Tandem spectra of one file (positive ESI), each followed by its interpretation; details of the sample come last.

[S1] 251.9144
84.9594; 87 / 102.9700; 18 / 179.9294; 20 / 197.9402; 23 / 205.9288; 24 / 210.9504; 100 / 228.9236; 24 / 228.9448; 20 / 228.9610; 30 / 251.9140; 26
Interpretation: Likely inorganic or metal-containing ion. Confidence 0.80. Eluted at 28 s.

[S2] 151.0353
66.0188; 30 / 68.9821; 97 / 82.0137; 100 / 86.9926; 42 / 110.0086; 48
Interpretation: Reads as magnesium adduct ion (MgC5H7N2O2+). Confidence 0.84. Eluted at 29 s.

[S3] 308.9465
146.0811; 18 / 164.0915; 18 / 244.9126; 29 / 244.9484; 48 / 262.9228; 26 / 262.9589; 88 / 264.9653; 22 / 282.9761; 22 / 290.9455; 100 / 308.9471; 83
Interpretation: Likely inorganic or metal-containing ion. Confidence 0.80. Eluted at 28 s.

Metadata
Mass spectrometer: Orbitrap Fusion Lumos
Run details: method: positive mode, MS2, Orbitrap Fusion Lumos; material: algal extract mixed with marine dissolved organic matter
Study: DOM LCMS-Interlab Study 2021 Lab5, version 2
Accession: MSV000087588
